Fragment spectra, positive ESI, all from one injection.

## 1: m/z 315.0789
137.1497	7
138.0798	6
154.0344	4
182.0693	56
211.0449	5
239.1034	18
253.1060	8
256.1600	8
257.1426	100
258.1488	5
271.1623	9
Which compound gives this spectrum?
Best ion formula, uncertain: C10H16N2NaO8+. This scan alone may not settle the call. Some main peaks are unassigned, so the spectrum may be mixed. Elutes at 2.9 min.

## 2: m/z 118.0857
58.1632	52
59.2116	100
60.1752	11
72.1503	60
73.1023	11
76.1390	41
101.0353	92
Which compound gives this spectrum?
Best ion formula, uncertain: C5H12NO2+. This scan alone may not settle the call. Some main peaks are unassigned, so the spectrum may be mixed. Elutes at 1.9 min.

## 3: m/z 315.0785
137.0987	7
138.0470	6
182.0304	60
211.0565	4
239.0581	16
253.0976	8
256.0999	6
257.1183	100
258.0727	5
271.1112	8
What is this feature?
Best ion formula, uncertain: C10H16N2NaO8+. This scan alone may not settle the call. Some main peaks are unassigned, so the spectrum may be mixed. Elutes at 2.0 min.

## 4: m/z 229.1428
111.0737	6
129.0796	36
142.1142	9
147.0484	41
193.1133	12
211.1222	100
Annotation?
Best ion formula, uncertain: C12H21O4+. This scan alone may not settle the call. Some main peaks are unassigned, so the spectrum may be mixed. Elutes at 4.9 min.

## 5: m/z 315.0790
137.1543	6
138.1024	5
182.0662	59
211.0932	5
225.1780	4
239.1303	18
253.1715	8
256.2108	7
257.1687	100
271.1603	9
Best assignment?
Best ion formula, uncertain: C10H16N2NaO8+. This scan alone may not settle the call. Some main peaks are unassigned, so the spectrum may be mixed. Elutes at 3.2 min.

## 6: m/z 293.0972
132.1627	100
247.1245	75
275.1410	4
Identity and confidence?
Best ion formula, uncertain: C10H17N2O8+. Another ion of the same compound would help confirm this. Some main peaks are unassigned, so the spectrum may be mixed. Elutes at 3.8 min.

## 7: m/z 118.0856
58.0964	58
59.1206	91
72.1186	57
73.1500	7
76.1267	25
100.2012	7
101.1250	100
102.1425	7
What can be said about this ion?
Best ion formula, uncertain: C5H12NO2+. This scan alone may not settle the call. Some main peaks are unassigned, so the spectrum may be mixed. Elutes at 1.9 min.

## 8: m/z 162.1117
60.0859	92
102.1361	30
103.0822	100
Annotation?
Best ion formula, uncertain: C7H16NO3+. This scan alone may not settle the call. Some main peaks are unassigned, so the spectrum may be mixed. Elutes at 2.0 min.

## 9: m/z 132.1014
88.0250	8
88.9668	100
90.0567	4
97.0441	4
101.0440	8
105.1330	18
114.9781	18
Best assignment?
Best ion formula, uncertain: C6H14NO2+. This scan alone may not settle the call. Some main peaks are unassigned, so the spectrum may be mixed. Elutes at 4.6 min.

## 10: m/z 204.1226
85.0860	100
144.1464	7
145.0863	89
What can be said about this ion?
Best ion formula, uncertain: C9H18NO4+. This scan alone may not settle the call. Elutes at 3.0 min.

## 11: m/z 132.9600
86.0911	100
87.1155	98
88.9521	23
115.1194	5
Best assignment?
Likely inorganic or metal-containing ion. This scan alone may not settle the call. Confidence 0.78. Elutes at 4.1 min.

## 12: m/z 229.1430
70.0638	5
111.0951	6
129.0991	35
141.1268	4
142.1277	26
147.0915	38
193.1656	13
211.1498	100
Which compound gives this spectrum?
Best ion formula, uncertain: C12H21O4+. This scan alone may not settle the call. Some main peaks are unassigned, so the spectrum may be mixed. Elutes at 3.6 min.

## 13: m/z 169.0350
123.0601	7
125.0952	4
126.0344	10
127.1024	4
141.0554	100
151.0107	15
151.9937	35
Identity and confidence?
The ion is C5H5N4O3+. This scan alone may not settle the call. Some main peaks are unassigned, so the spectrum may be mixed. Elutes at 3.5 min.

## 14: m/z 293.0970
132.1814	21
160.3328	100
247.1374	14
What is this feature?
The ion is C10H17N2O8+. This scan alone may not settle the call. Some main peaks are unassigned, so the spectrum may be mixed. Elutes at 2.0 min.

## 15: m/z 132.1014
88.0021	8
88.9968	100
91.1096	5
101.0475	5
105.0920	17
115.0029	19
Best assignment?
Best ion formula, uncertain: C6H14NO2+. This scan alone may not settle the call. Some main peaks are unassigned, so the spectrum may be mixed. Elutes at 5.0 min.

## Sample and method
Organism or sample type: Homo sapiens
Mass spectrometer: LTQ Orbitrap Velos (Thermo Scientific)
Run details: material: maternal plasma
Dataset: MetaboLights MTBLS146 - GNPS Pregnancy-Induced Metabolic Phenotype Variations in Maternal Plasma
Tags: Homo sapiens
